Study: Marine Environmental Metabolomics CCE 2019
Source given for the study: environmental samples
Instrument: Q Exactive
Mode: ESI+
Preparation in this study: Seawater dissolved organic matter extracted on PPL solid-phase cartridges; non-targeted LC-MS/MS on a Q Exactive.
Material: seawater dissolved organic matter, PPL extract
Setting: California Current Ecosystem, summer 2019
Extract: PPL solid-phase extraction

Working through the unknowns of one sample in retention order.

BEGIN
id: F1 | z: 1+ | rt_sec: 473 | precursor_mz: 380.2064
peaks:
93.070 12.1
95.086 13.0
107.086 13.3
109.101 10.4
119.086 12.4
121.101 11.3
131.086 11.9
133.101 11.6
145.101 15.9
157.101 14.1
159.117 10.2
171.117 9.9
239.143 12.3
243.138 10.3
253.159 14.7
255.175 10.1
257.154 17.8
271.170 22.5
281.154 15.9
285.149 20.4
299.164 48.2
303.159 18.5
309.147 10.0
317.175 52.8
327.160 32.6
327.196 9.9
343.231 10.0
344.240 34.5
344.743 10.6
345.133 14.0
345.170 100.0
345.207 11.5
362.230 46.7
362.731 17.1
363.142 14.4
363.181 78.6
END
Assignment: Mass differences fit NH3 to 363.181, H2O + NH3 to 345.170. By mass alone: 157.101 C12H13+, 131.086 C10H11+, 119.086 C9H11+, 109.101 C8H13+, 107.086 C8H11+, 95.086 C7H11+, 93.070 C7H9+. No confident formula. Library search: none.

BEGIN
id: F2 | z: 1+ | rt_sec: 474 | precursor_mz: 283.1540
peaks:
83.050 4.5 (C5H7O+)
83.086 19.1 (C6H11+)
85.029 21.2 (C4H5O2+)
97.029 3.2
99.045 3.0
107.086 53.3 (C8H11+)
121.101 4.5
125.096 100.0 (C8H13O+)
139.075 14.9 (C8H11O2+)
139.112 9.5 (C9H15O+)
141.055 26.4 (C7H9O3+)
145.101 13.5
149.060 29.4 (C9H9O2+)
165.091 6.9 (C10H13O2+)
181.122 42.3 (C11H17O2+)
187.112 8.6 (C13H15O+)
205.122 21.2 (C13H17O2+)
223.133 67.5 (C13H19O3+)
END
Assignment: Ion C15H23O5+, likely [M+H]+ of C15H22O5; structure open. (p = 0.89)

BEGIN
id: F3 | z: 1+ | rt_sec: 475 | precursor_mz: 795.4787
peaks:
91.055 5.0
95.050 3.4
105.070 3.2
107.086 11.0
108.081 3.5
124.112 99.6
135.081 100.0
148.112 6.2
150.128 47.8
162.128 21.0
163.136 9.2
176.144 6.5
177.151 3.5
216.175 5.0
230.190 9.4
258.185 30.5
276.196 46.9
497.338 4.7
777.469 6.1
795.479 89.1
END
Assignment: By mass alone: 150.128 C10H16N+, 148.112 C10H14N+, 135.081 C9H11O+, 124.112 C8H14N+, 107.086 C8H11+. No confident formula. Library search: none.

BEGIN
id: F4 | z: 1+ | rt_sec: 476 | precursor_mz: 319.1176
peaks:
81.034 5.9 (C5H5O+)
101.024 4.8 (C4H5O3+)
121.065 4.4 (C8H9O+)
125.060 7.1 (C7H9O2+)
135.081 6.8 (C9H11O+)
143.086 6.0 (C11H11+)
145.101 5.8
157.101 5.5 (C12H13+)
159.080 5.6 (C11H11O+)
163.075 4.2 (C10H11O2+)
167.071 13.4 (C9H11O3+)
171.080 11.7 (C12H11O+)
171.117 4.6 (C13H15+)
173.096 16.4 (C12H13O+)
185.096 15.2 (C13H13O+)
189.091 5.7 (C12H13O2+)
195.081 4.5 (C14H11O+)
199.075 5.8 (C13H11O2+)
199.112 6.1 (C14H15O+)
209.097 4.6 (C15H13O+)
213.091 20.7 (C14H13O2+)
217.086 10.4 (C13H13O3+)
219.101 4.1 (C13H15O3+)
227.107 11.1 (C15H15O2+)
231.102 16.0 (C14H15O3+)
241.086 15.1 (C15H13O3+)
245.117 6.7 (C15H17O3+)
255.102 12.3 (C16H15O3+)
259.096 77.9 (C15H15O4+)
260.104 4.6
273.112 100.0 (C16H17O4+)
273.146 4.3
301.107 16.1 (C17H17O5+)
301.143 6.2
301.180 5.9
319.118 26.9 (precursor)
END
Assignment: Ion C17H19O6+, likely [M+H]+ of C17H18O6; structure open. (p = 0.85)

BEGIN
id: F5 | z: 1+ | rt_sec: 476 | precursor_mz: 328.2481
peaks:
81.071 16.7 (C6H9+)
85.029 10.1 (C4H5O2+)
93.070 10.5 (C7H9+)
95.086 32.5 (C7H11+)
98.097 13.6 (C6H12N+)
107.086 15.7 (C8H11+)
121.101 10.1
122.060 40.5 (C7H8NO+)
123.068 29.9 (C7H9NO+•)
123.081 25.6 (C8H11O+)
125.097 13.8 (C8H13O+)
135.117 9.7 (C10H15+)
137.096 12.4 (C9H13O+)
140.107 44.8 (C8H14NO+)
141.091 28.6 (C8H13O2+)
158.118 94.6 (C8H16NO2+)
159.117 9.3 (C12H15+)
176.128 51.1 (C8H18NO3+)
205.122 17.9
208.097 19.7
219.139 8.7
223.132 27.9
233.117 11.6
247.133 9.8
247.169 14.0 (C16H23O2+)
251.128 13.0
265.143 14.6
275.128 9.7
275.164 11.5
283.154 14.1
293.139 17.1
293.175 20.4
311.149 53.1
311.185 11.7
311.223 12.8 (C18H31O4+)
328.249 100.0 (precursor)
END
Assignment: [M+H]+ of C18H33NO4; probably CC(C)CC1NC(=O)CCCCCCCC(C)OC(=O)CC1O or a near isomer. (p = 0.71)

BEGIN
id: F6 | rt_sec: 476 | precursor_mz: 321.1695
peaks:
81.071 26.0 (C6H9+)
93.070 24.2 (C7H9+)
95.086 29.4 (C7H11+)
105.070 25.9 (C8H9+)
107.086 35.6 (C8H11+)
109.065 22.3 (C7H9O+)
109.102 21.7 (C8H13+)
119.086 35.7 (C9H11+)
121.102 24.6
123.081 22.5 (C8H11O+)
131.086 25.3 (C10H11+)
133.101 33.2
135.081 22.7 (C9H11O+)
145.101 27.1
157.101 24.1 (C12H13+)
159.117 28.4 (C12H15+)
171.117 25.9 (C13H15+)
173.133 28.4 (C13H17+)
175.112 23.7 (C12H15O+)
187.112 21.5 (C13H15O+)
197.133 24.0 (C15H17+)
201.127 28.9 (C14H17O+)
203.106 22.9
215.143 35.6 (C15H19O+)
217.122 21.6 (C14H17O2+)
229.158 27.2 (C16H21O+)
233.153 22.2
239.143 24.2
243.138 37.5 (C16H19O2+)
257.153 68.7 (C17H21O2+)
261.148 56.7
275.165 44.3 (C17H23O3+)
285.149 43.6 (C18H21O3+)
303.159 100.0 (C18H23O4+)
303.195 24.4
321.170 98.5 (precursor)
END
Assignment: Ion C18H25O5+, likely [M+H]+ of C18H24O5; structure open. (p = 0.90)

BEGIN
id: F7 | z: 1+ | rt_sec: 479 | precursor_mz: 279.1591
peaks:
81.071 12.2 (C6H9+)
95.086 15.3 (C7H11+)
105.070 14.5 (C8H9+)
107.086 15.3 (C8H11+)
109.065 12.4 (C7H9O+)
109.102 20.5 (C8H13+)
119.086 17.4 (C9H11+)
121.101 14.9
131.086 12.0 (C10H11+)
133.101 25.7
135.081 13.6 (C9H11O+)
145.101 14.9
147.117 12.9 (C11H15+)
149.023 12.7 (C8H5O3+)
159.081 18.3 (C11H11O+)
159.117 13.7 (C12H15+)
160.084 15.8
163.075 14.5 (C10H11O2+)
165.091 38.3 (C10H13O2+)
173.133 25.7 (C13H17+)
175.076 13.5 (C11H11O2+)
177.091 18.0 (C11H13O2+)
187.149 17.5 (C14H19+)
191.143 20.0 (C13H19O+)
201.127 15.6
215.143 26.5 (C15H19O+)
219.138 25.8
233.118 12.2 (C14H17O3+)
233.154 74.9 (C15H21O2+)
236.131 14.9
237.138 15.3
243.138 24.6 (C16H19O2+)
244.141 14.4
261.148 100.0 (C16H21O3+)
262.152 27.0
279.159 53.2 (precursor)
END
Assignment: Ion C16H23O4+, likely [M+H]+ of C16H22O4; structure open. (p = 0.85)

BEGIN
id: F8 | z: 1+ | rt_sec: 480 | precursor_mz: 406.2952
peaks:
79.055 0.8 (C6H7+)
81.070 1.7 (C6H9+)
84.081 1.8 (C5H10N+)
91.055 0.9 (C7H7+)
93.070 1.5 (C7H9+)
95.049 0.7 (C6H7O+)
95.086 1.8 (C7H11+)
105.070 0.9 (C8H9+)
107.086 1.5 (C8H11+)
109.102 0.9 (C8H13+)
112.076 0.6
119.086 1.0 (C9H11+)
121.101 1.0
131.086 0.7 (C10H11+)
133.102 0.9
135.117 1.2 (C10H15+)
157.101 0.7 (C12H13+)
158.081 1.2 (C7H12NO3+)
159.117 0.7
180.138 16.5 (C11H18NO+)
184.097 0.6
210.149 2.1 (C12H20NO2+)
256.154 10.5 (C13H22NO4+)
294.206 1.5 (C17H28NO3+)
297.185 0.7
312.270 0.6
325.180 1.6
329.175 0.7
343.190 1.6
353.175 1.2
371.147 0.7
371.185 2.8
388.285 7.1 (C24H38NO3+)
389.148 1.0
389.199 2.4
406.295 100.0 (precursor)
END
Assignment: Ion C24H40NO4+, likely [M+H]+ of C24H39NO4; structure open. (p = 0.75)

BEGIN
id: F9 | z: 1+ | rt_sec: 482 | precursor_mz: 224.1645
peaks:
136.076 2.1
150.091 2.7 (C9H12NO+)
152.107 4.0 (C9H14NO+)
163.099 3.4
164.107 20.4 (C10H14NO+)
178.122 4.6
206.154 63.8 (C13H20NO+)
224.164 100.0 (precursor)
END
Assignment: Ion C13H22NO2+, likely [M+H]+ of C13H21NO2; structure open. (p = 0.86)

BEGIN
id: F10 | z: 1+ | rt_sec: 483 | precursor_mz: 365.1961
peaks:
81.071 20.5 (C6H9+)
93.070 17.4 (C7H9+)
95.086 18.6 (C7H11+)
105.070 14.9 (C8H9+)
107.086 21.2 (C8H11+)
109.065 20.3 (C7H9O+)
109.101 14.0 (C8H13+)
119.086 17.6 (C9H11+)
121.065 15.0 (C8H9O+)
121.101 15.3
125.060 19.0 (C7H9O2+)
133.101 22.2
135.081 13.9 (C9H11O+)
135.117 13.9 (C10H15+)
139.075 23.3 (C8H11O2+)
145.101 16.1
147.117 29.4 (C11H15+)
157.101 14.8 (C12H13+)
159.117 16.2 (C12H15+)
161.097 14.2 (C11H13O+)
161.133 15.4 (C12H17+)
171.117 15.1 (C13H15+)
195.138 15.4 (C12H19O2+)
217.122 24.6 (C14H17O2+)
245.117 15.2
255.174 19.6
273.185 41.2 (C18H25O2+)
283.169 23.1
291.195 34.7
301.180 54.2 (C19H25O3+)
319.190 31.3 (C19H27O4+)
329.175 31.4
330.179 18.8
347.185 100.0
348.189 20.2
365.197 32.1 (precursor)
END
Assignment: Ion C20H29O6+, likely [M+H]+ of C20H28O6; structure open. (p = 0.95)

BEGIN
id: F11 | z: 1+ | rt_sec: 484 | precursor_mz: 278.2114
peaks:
81.071 5.3 (C6H9+)
91.055 7.2 (C7H7+)
95.086 6.1 (C7H11+)
105.070 7.3 (C8H9+)
107.086 6.2 (C8H11+)
109.065 5.2 (C7H9O+)
117.070 3.6 (C9H9+)
119.086 6.8 (C9H11+)
121.101 5.6
133.102 3.9
135.117 6.5 (C10H15+)
137.132 6.2 (C10H17+)
140.106 4.1
141.091 3.7 (C8H13O2+)
145.101 6.8
149.096 3.7 (C10H13O+)
151.112 9.9 (C10H15O+)
159.039 5.5
159.117 5.8 (C12H15+)
161.132 12.2 (C12H17+)
163.112 6.5 (C11H15O+)
171.065 3.8
175.148 4.0 (C13H19+)
201.128 3.5 (C14H17O+)
201.164 14.3 (C15H21+)
207.138 5.7 (C13H19O2+)
215.144 3.8 (C15H19O+)
219.174 16.7 (C15H23O+)
233.134 6.9
236.201 34.5 (C15H26NO+)
243.138 7.7
260.135 4.8
260.168 3.9
260.199 4.7
261.148 18.7
278.213 100.0 (precursor)
END
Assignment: Ion C17H28NO2+, likely [M+H]+ of C17H27NO2; structure open. (p = 0.88)

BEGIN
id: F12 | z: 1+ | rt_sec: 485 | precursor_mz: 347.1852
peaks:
81.071 15.3 (C6H9+)
83.050 14.3 (C5H7O+)
93.070 14.1 (C7H9+)
105.070 17.8 (C8H9+)
107.086 26.9 (C8H11+)
109.065 21.1 (C7H9O+)
109.101 17.6 (C8H13+)
119.086 24.2 (C9H11+)
121.065 14.4 (C8H9O+)
121.102 16.2
123.081 14.3 (C8H11O+)
131.086 17.3 (C10H11+)
133.101 25.3
135.080 17.8 (C9H11O+)
145.101 21.7
147.080 17.1 (C10H11O+)
149.060 19.0 (C9H9O2+)
149.096 18.8 (C10H13O+)
157.101 22.2 (C12H13+)
159.117 16.9 (C12H15+)
161.096 18.1 (C11H13O+)
165.091 16.5 (C10H13O2+)
171.117 19.4 (C13H15+)
176.074 16.8
193.086 18.4 (C11H13O3+)
199.112 16.7 (C14H15O+)
217.123 16.2 (C14H17O2+)
255.176 14.2 (C18H23O+)
269.154 21.5 (C18H21O2+)
283.169 39.6 (C19H23O2+)
287.164 18.1
301.180 29.4 (C19H25O3+)
311.164 27.8
329.137 16.9
329.175 67.0
347.185 100.0 (precursor)
END
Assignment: Composition C20H27O5+; not identified further. (p = 1.00)

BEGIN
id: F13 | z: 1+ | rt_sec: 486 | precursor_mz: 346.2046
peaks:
93.070 4.1 (C7H9+)
107.086 4.2 (C8H11+)
110.060 33.5 (C6H8NO+)
111.044 3.2
117.037 3.1
128.071 19.6 (C6H10NO2+)
129.055 4.1 (C6H9O3+)
135.080 8.4 (C9H11O+)
135.117 5.8 (C10H15+)
136.084 6.9
158.063 32.2 (C7H12NOS+)
159.048 6.5 (C7H11O2S+)
176.074 100.0 (C7H14NO2S+)
194.085 64.7 (C7H16NO3S+)
235.116 4.2 (C14H19OS+)
280.190 3.1
298.201 41.2
328.194 21.0
329.176 3.9
346.205 47.5 (precursor)
END
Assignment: Best ion formula, uncertain: C17H32NO4S+. (p = 0.87)

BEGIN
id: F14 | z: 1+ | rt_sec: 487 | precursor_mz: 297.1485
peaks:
81.071 9.6 (C6H9+)
93.070 7.6 (C7H9+)
95.086 8.5 (C7H11+)
97.065 6.0 (C6H9O+)
105.070 9.2 (C8H9+)
107.086 11.0 (C8H11+)
109.065 10.8 (C7H9O+)
109.101 6.4 (C8H13+)
119.086 7.5 (C9H11+)
121.102 8.6
123.081 11.3 (C8H11O+)
123.117 6.1 (C9H15+)
131.086 5.7 (C10H11+)
133.102 5.8
135.081 5.8 (C9H11O+)
135.117 5.4 (C10H15+)
145.101 8.7
147.117 5.1 (C11H15+)
149.096 7.7 (C10H13O+)
155.107 16.9 (C9H15O2+)
156.110 15.6
159.116 7.1 (C12H15+)
173.133 6.3 (C13H17+)
179.143 9.3
207.139 16.0
219.136 7.7
233.153 12.8
237.128 100.0 (C17H17O+)
243.138 5.8 (C16H19O2+)
251.164 45.5
261.148 13.4
262.152 4.7
279.136 25.0
279.161 6.8
280.163 7.9
297.149 28.6 (precursor)
END
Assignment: Ion C19H21O3+, likely [M+H]+ of C19H20O3; structure open. (p = 0.80)

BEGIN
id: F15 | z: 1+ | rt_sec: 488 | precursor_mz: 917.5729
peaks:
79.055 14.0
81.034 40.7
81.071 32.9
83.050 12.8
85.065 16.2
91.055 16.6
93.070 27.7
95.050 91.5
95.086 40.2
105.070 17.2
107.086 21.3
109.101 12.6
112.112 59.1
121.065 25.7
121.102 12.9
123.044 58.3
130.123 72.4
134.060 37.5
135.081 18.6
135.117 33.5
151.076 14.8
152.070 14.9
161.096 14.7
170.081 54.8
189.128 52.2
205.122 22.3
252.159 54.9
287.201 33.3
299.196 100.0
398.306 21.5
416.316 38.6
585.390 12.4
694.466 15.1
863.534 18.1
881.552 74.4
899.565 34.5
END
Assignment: Mass differences fit H2O to 899.565. By mass alone: 151.076 C9H11O2+, 135.117 C10H15+, 135.081 C9H11O+, 130.123 C7H16NO+, 123.044 C7H7O2+, 121.065 C8H9O+, 112.112 C7H14N+, 109.101 C8H13+, 107.086 C8H11+, 105.070 C8H9+, 95.086 C7H11+, 95.050 C6H7O+, 93.070 C7H9+, 91.055 C7H7+, 85.065 C5H9O+, 83.050 C5H7O+, 81.071 C6H9+, 81.034 C5H5O+, 79.055 C6H7+. Possible markers: 91.055 (benzyl or tropylium). No confident formula. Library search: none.

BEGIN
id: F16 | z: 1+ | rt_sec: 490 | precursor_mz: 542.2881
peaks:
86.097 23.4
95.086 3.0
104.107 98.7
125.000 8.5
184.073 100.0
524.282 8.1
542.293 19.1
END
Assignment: By mass alone: 104.107 C5H14NO+, 86.097 C5H12N+. Possible markers: 104.107 (choline). No confident formula. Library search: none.
